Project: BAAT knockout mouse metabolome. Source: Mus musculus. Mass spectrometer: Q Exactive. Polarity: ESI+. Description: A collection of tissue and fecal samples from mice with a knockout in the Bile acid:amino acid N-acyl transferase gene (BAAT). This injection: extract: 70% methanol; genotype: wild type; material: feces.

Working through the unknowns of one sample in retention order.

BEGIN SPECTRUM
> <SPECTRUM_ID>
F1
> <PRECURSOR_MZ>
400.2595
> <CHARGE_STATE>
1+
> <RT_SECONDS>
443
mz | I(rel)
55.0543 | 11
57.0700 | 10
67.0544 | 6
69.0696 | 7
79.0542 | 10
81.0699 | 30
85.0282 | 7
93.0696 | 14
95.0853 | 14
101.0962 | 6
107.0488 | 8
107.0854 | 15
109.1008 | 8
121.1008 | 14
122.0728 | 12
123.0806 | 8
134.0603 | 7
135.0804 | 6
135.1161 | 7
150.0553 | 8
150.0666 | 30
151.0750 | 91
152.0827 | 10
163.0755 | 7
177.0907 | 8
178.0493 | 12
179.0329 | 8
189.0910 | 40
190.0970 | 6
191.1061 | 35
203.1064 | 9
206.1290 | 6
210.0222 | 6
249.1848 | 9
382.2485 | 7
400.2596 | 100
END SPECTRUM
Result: Ranked ion formulas (unconfirmed): C21H39NO4P+, score 0.52; C23H34N3O3+, score 0.47. Top candidate: [M+H]+ of C21H38NO4P. Assuming C21H39NO4P+: peaks explained: 382.2485 C21H37NO3P+, 135.1161 C10H15+, 135.0804 C9H11O+, 134.0603 C8H8NO+, 123.0806 C8H11O+, 121.1008 C9H13+, 109.1008 C8H13+, 107.0854 C8H11+, 107.0488 C7H7O+, 101.0962 C6H13O+, 95.0853 C7H11+, 93.0696 C7H9+, 81.0699 C6H9+, 79.0542 C6H7+, 69.0696 C5H9+, 67.0544 C5H7+, 57.0700 C4H9+, 55.0543 C4H7+. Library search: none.

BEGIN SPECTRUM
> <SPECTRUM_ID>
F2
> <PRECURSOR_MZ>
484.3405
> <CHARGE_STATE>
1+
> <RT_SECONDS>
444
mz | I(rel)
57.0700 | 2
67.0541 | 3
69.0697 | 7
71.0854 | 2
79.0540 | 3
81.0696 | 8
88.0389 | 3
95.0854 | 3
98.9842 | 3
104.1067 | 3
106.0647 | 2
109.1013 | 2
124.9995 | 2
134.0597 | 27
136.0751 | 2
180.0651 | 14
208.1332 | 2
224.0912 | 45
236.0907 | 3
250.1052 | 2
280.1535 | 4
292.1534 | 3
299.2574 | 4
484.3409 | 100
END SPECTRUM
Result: Ranked ion formulas (unconfirmed): C30H46NO4+, score 0.77. Assuming C30H46NO4+: fragment formulas: 299.2574 C18H35O3+, 292.1534 C16H22NO4+, 280.1535 C15H22NO4+, 236.0907 C12H14NO4+, 224.0912 C11H14NO4+, 208.1332 C12H18NO2+, 180.0651 C9H10NO3+, 136.0751 C8H10NO+, 134.0597 C8H8NO+, 109.1013 C8H13+, 106.0647 C7H8N+, 104.1067 C5H14NO+, 95.0854 C7H11+, 88.0389 C3H6NO2+, 81.0696 C6H9+, 79.0540 C6H7+, 71.0854 C5H11+, 69.0697 C5H9+, 67.0541 C5H7+, 57.0700 C4H9+. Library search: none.

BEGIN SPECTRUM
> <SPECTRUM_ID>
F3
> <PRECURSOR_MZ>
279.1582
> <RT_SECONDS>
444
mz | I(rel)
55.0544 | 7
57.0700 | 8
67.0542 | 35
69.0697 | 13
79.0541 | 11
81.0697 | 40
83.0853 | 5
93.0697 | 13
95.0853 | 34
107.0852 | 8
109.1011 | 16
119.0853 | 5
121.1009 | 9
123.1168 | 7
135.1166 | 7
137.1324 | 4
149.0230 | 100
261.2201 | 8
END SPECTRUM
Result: [M+H]+ of C16H22O4; a weak lead is Dibutyl phthalate, CCCCOC(=O)c1ccccc1C(=O)OCCCC or something close to it. Class: Benzene and substituted derivatives. Confidence 0.66.
Chance of each structure for C16H22O4 [M+H]+: Dibutyl phthalate, CCCCOC(=O)c1ccccc1C(=O)OCCCC: 0.66 | Diisobutyl phthalate, CC(C)COC(=O)c1ccccc1C(=O)OCC(C)C: 0.06 | not listed: 0.28
Peak assignments: 149.0230: C8H5O3+ | 137.1324: C10H17+ | 135.1166: C10H15+ | 123.1168: C9H15+ | 121.1009: C9H13+ | 119.0853: C9H11+ | 109.1011: C8H13+ | 107.0852: C8H11+ | 95.0853: C7H11+ | 93.0697: C7H9+ | 83.0853: C6H11+ | 81.0697: C6H9+ | 79.0541: C6H7+ | 69.0697: C5H9+ | 67.0542: C5H7+ | 57.0700: C4H9+ | 55.0544: C4H7+

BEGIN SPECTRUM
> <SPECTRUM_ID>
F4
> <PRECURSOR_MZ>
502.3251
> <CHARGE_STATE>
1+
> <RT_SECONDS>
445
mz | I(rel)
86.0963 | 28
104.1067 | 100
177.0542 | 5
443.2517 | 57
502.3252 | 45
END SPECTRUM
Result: Likely formula C24H50NO6P ([M+Na]+, ion C24H50NNaO6P+). Confidence 0.98.
Peak assignments: 502.3252: precursor | 443.2517: C21H41NaO6P+ (C3H9N lost) | 177.0542: C10H9O3+ | 104.1067: C5H14NO+ | 86.0963: C5H12N+

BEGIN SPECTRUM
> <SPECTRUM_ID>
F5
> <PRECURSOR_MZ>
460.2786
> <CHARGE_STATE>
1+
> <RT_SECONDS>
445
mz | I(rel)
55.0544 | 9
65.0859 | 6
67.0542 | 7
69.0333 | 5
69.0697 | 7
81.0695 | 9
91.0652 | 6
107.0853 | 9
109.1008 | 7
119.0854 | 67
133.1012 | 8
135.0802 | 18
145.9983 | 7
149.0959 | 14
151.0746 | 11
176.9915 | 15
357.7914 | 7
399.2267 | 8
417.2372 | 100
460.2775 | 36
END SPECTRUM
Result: Likely formula C21H44NO6P ([M+Na]+, ion C21H44NNaO6P+). Confidence 0.95.
Peak assignments: 460.2775: precursor | 417.2372: C19H39NaO6P+ (C2H5N lost) | 399.2267: C19H37NaO5P+ (C2H7NO lost) | 176.9915: C3H7NaO5P+ | 151.0746: C9H11O2+ | 149.0959: C10H13O+ | 145.9983: C2H6NNaO3P+ | 135.0802: C9H11O+ | 133.1012: C10H13+ | 119.0854: C9H11+ | 109.1008: C8H13+ | 107.0853: C8H11+ | 81.0695: C6H9+ | 69.0697: C5H9+ | 69.0333: C4H5O+ | 67.0542: C5H7+ | 55.0544: C4H7+

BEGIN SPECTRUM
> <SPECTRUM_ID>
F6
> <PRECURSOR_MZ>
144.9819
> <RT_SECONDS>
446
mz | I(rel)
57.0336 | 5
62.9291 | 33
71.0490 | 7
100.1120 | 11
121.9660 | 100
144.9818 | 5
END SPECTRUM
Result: Likely inorganic or metal-containing ion. Confidence 0.80.

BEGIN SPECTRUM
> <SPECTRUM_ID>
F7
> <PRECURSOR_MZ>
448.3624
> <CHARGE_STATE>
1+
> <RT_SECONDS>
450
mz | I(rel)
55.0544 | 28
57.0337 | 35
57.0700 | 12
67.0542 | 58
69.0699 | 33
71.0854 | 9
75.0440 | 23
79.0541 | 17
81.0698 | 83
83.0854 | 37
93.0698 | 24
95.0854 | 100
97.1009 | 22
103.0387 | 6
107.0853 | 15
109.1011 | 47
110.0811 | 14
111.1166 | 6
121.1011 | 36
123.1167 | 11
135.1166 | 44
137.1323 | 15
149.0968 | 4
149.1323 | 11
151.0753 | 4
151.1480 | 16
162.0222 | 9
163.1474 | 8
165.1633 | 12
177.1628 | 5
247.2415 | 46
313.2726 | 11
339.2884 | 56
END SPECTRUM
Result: [M+NH4]+ of C24H46O6; a weak lead is Diglyceryl monooleate, CCCCCCCCC=CCCCCCCCC(=O)OCC(O)COCC(O)CO or something close to it. Confidence 0.51.
Chance of each structure for C24H46O6 [M+NH4]+: Diglyceryl monooleate, CCCCCCCCC=CCCCCCCCC(=O)OCC(O)COCC(O)CO: 0.28 | [2-(2,3-dihydroxypropoxy)-3-hydroxypropyl] octadec-9-enoate, CCCCCCCCC=CCCCCCCCC(=O)OCC(CO)OCC(O)CO: 0.09 | CCCCCCCCC=CCCCCCCCC(=O)OC(CO)COCC(O)CO: 0.06 | not listed: 0.57
Peak assignments: 339.2884: C21H39O3+ | 313.2726: C19H37O3+ | 177.1628: C13H21+ | 165.1633: C12H21+ | 163.1474: C12H19+ | 151.1480: C11H19+ | 151.0753: C9H11O2+ | 149.1323: C11H17+ | 149.0968: C10H13O+ | 137.1323: C10H17+ | 135.1166: C10H15+ | 123.1167: C9H15+ | 121.1011: C9H13+ | 111.1166: C8H15+ | 109.1011: C8H13+ | 107.0853: C8H11+ | 103.0387: C4H7O3+ | 97.1009: C7H13+ | 95.0854: C7H11+ | 93.0698: C7H9+ | 83.0854: C6H11+ | 81.0698: C6H9+ | 79.0541: C6H7+ | 75.0440: C3H7O2+ | 71.0854: C5H11+ | 69.0699: C5H9+ | 67.0542: C5H7+ | 57.0700: C4H9+ | 57.0337: C3H5O+ | 55.0544: C4H7+

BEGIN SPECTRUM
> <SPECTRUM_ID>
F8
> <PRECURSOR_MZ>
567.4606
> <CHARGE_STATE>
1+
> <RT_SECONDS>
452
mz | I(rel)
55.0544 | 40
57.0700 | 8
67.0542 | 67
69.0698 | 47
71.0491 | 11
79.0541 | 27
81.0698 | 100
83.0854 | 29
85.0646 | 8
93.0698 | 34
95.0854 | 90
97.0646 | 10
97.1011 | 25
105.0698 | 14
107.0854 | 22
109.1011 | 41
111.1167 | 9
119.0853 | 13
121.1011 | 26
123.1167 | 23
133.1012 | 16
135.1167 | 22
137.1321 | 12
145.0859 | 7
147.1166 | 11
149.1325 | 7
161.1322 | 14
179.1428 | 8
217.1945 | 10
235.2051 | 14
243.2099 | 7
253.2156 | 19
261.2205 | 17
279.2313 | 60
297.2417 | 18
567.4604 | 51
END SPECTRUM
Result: Tentative composition C34H63O6+. Confidence 0.53.
Peak assignments: 567.4604: precursor | 297.2417: C18H33O3+ | 279.2313: C18H31O2+ | 261.2205: C18H29O+ | 253.2156: C16H29O2+ | 243.2099: C18H27+ | 235.2051: C16H27O+ | 217.1945: C16H25+ | 179.1428: C12H19O+ | 161.1322: C12H17+ | 149.1325: C11H17+ | 147.1166: C11H15+ | 145.0859: C7H13O3+ | 137.1321: C10H17+ | 135.1167: C10H15+ | 133.1012: C10H13+ | 123.1167: C9H15+ | 121.1011: C9H13+ | 119.0853: C9H11+ | 111.1167: C8H15+ | 109.1011: C8H13+ | 107.0854: C8H11+ | 105.0698: C8H9+ | 97.1011: C7H13+ | 97.0646: C6H9O+ | 95.0854: C7H11+ | 93.0698: C7H9+ | 85.0646: C5H9O+ | 83.0854: C6H11+ | 81.0698: C6H9+ | 79.0541: C6H7+ | 71.0491: C4H7O+ | 69.0698: C5H9+ | 67.0542: C5H7+ | 57.0700: C4H9+ | 55.0544: C4H7+

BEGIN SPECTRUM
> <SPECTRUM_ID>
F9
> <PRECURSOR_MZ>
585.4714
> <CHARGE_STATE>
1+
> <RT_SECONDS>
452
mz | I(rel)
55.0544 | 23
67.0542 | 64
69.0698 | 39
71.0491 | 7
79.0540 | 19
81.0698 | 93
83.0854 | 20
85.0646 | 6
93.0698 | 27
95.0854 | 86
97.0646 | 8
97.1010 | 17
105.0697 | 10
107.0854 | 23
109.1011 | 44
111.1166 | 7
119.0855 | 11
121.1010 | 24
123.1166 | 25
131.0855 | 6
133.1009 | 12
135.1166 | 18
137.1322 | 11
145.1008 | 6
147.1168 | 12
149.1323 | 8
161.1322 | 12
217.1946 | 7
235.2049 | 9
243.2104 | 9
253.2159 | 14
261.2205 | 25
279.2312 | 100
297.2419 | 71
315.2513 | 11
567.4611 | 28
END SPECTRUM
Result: Tentative composition C34H65O7+.
Peak assignments: 567.4611: C34H63O6+ (H2O lost) | 315.2513: C18H35O4+ | 297.2419: C18H33O3+ | 279.2312: C18H31O2+ | 261.2205: C18H29O+ | 253.2159: C16H29O2+ | 243.2104: C18H27+ | 235.2049: C16H27O+ | 217.1946: C16H25+ | 161.1322: C12H17+ | 149.1323: C11H17+ | 147.1168: C11H15+ | 145.1008: C11H13+ | 137.1322: C10H17+ | 135.1166: C10H15+ | 133.1009: C10H13+ | 131.0855: C10H11+ | 123.1166: C9H15+ | 121.1010: C9H13+ | 119.0855: C9H11+ | 111.1166: C8H15+ | 109.1011: C8H13+ | 107.0854: C8H11+ | 105.0697: C8H9+ | 97.1010: C7H13+ | 97.0646: C6H9O+ | 95.0854: C7H11+ | 93.0698: C7H9+ | 85.0646: C5H9O+ | 83.0854: C6H11+ | 81.0698: C6H9+ | 79.0540: C6H7+ | 71.0491: C4H7O+ | 69.0698: C5H9+ | 67.0542: C5H7+ | 55.0544: C4H7+

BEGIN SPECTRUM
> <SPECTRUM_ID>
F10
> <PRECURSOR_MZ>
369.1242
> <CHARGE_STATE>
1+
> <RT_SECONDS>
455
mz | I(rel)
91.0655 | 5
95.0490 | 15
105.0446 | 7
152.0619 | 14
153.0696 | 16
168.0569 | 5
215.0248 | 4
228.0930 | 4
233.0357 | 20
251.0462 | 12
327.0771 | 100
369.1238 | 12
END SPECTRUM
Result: [M+H]+ of C21H21O4P; a weak lead is diphenyl (4-propan-2-ylphenyl) phosphate, CC(C)c1ccc(OP(=O)(Oc2ccccc2)Oc2ccccc2)cc1 or something close to it. Confidence 0.51.
Chance of each structure for C21H21O4P [M+H]+: 2-Isopropylphenyl diphenyl phosphate, CC(C)c1ccccc1OP(=O)(Oc1ccccc1)Oc1ccccc1: 0.30 | diphenyl (4-propan-2-ylphenyl) phosphate, CC(C)c1ccc(OP(=O)(Oc2ccccc2)Oc2ccccc2)cc1: 0.19 | diphenyl (3-propan-2-ylphenyl) phosphate, CC(C)c1cccc(OP(=O)(Oc2ccccc2)Oc2ccccc2)c1: 0.03 | not listed: 0.48
Peak assignments: 369.1238: precursor | 327.0771: C18H16O4P+ (C3H6 lost) | 251.0462: C12H12O4P+ | 233.0357: C12H10O3P+ | 153.0696: C12H9+ | 152.0619: C12H8+• | 95.0490: C6H7O+

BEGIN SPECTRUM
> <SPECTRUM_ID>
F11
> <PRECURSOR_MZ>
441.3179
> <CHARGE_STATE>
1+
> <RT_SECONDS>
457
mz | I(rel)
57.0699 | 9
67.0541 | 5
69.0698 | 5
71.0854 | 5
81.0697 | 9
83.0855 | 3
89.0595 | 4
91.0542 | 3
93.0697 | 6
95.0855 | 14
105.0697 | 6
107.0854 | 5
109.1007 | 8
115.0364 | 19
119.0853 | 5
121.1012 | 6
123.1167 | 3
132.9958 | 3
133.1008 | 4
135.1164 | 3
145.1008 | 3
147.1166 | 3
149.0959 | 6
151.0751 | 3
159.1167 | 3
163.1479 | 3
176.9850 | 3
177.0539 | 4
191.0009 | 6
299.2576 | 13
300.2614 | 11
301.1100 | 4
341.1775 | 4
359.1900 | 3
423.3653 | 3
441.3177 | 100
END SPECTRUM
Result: Tentative composition C23H46NaO6+. Confidence 0.69.
Peak assignments: 441.3177: precursor | 299.2576: C18H35O3+ | 163.1479: C12H19+ | 159.1167: C12H15+ | 151.0751: C9H11O2+ | 149.0959: C10H13O+ | 147.1166: C11H15+ | 145.1008: C11H13+ | 135.1164: C10H15+ | 133.1008: C10H13+ | 123.1167: C9H15+ | 121.1012: C9H13+ | 119.0853: C9H11+ | 115.0364: C3H8NaO3+ | 109.1007: C8H13+ | 107.0854: C8H11+ | 105.0697: C8H9+ | 95.0855: C7H11+ | 93.0697: C7H9+ | 91.0542: C7H7+ | 83.0855: C6H11+ | 81.0697: C6H9+ | 71.0854: C5H11+ | 69.0698: C5H9+ | 67.0541: C5H7+ | 57.0699: C4H9+

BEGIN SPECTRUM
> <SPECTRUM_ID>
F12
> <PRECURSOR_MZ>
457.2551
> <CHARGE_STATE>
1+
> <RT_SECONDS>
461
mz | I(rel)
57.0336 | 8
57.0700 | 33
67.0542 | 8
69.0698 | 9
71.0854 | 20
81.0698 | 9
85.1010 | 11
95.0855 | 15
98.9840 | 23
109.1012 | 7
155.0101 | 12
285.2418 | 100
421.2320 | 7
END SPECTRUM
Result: Tentatively the lipid LPG 14:0 (C20H41O9P, [M+H]+). Confidence 0.67.
Peak assignments: 285.2418: C17H33O3+ | 155.0101: C3H8O5P+ | 109.1012: C8H13+ | 98.9840: H4O4P+ | 95.0855: C7H11+ | 85.1010: C6H13+ | 81.0698: C6H9+ | 71.0854: C5H11+ | 69.0698: C5H9+ | 67.0542: C5H7+ | 57.0700: C4H9+ | 57.0336: C3H5O+

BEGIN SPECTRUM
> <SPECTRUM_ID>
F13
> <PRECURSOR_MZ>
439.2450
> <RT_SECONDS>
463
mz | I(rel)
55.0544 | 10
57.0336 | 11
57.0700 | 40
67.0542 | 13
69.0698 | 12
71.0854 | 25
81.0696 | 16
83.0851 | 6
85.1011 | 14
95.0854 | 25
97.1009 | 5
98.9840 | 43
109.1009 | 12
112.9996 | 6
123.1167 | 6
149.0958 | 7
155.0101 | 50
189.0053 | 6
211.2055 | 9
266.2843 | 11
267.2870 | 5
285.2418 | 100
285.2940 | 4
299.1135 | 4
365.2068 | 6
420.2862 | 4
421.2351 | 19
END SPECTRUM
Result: Tentatively the lipid LPG 14:0 (C20H41O9P, [M+H-H2O]+). Confidence 0.68.
Peak assignments: 421.2351: C20H38O7P+ (H2O lost) | 365.2068: C17H34O6P+ (C3H6O2 lost) | 285.2418: C17H33O3+ | 211.2055: C14H27O+ | 155.0101: C3H8O5P+ | 149.0958: C10H13O+ | 123.1167: C9H15+ | 112.9996: CH6O4P+ | 109.1009: C8H13+ | 98.9840: H4O4P+ | 97.1009: C7H13+ | 95.0854: C7H11+ | 85.1011: C6H13+ | 83.0851: C6H11+ | 81.0696: C6H9+ | 71.0854: C5H11+ | 69.0698: C5H9+ | 67.0542: C5H7+ | 57.0700: C4H9+ | 57.0336: C3H5O+ | 55.0544: C4H7+

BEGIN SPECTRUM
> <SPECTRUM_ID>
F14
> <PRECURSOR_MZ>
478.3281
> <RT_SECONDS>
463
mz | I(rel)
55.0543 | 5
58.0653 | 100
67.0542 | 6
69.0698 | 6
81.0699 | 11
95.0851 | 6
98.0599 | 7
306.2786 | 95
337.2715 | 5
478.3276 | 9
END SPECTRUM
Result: Probably LPC 16:0, C24H50NO7P, as [M+H-H2O]+. A better scan would help confirm this. Confidence 0.72.
Peak assignments: 478.3276: precursor | 306.2786: C20H36NO+ | 98.0599: C5H8NO+ | 95.0851: C7H11+ | 81.0699: C6H9+ | 69.0698: C5H9+ | 67.0542: C5H7+ | 58.0653: C3H8N+ | 55.0543: C4H7+

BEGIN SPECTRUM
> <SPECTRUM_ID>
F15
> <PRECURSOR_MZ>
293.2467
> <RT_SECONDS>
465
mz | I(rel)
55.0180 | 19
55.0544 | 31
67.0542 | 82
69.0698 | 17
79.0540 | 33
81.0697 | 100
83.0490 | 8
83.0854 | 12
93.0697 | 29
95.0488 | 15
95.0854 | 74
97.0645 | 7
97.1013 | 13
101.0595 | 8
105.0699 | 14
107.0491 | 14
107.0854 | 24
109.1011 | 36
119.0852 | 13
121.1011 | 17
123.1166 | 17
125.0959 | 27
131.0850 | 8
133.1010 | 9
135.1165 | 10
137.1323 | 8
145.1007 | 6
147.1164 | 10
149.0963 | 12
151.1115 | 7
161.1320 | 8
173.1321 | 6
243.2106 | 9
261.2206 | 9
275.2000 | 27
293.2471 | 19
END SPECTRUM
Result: Tentatively the lipid FA 18:3 methyl ester (C19H32O2, [M+H]+). Confidence 0.57.
Peak assignments: 293.2471: precursor | 261.2206: C18H29O+ (CH4O lost) | 243.2106: C18H27+ (CH6O2 lost) | 161.1320: C12H17+ | 151.1115: C10H15O+ | 149.0963: C10H13O+ | 147.1164: C11H15+ | 145.1007: C11H13+ | 137.1323: C10H17+ | 135.1165: C10H15+ | 133.1010: C10H13+ | 131.0850: C10H11+ | 125.0959: C8H13O+ | 123.1166: C9H15+ | 121.1011: C9H13+ | 119.0852: C9H11+ | 109.1011: C8H13+ | 107.0854: C8H11+ | 107.0491: C7H7O+ | 105.0699: C8H9+ | 101.0595: C5H9O2+ | 97.1013: C7H13+ | 97.0645: C6H9O+ | 95.0854: C7H11+ | 95.0488: C6H7O+ | 93.0697: C7H9+ | 83.0854: C6H11+ | 83.0490: C5H7O+ | 81.0697: C6H9+ | 79.0540: C6H7+ | 69.0698: C5H9+ | 67.0542: C5H7+ | 55.0544: C4H7+ | 55.0180: C3H3O+
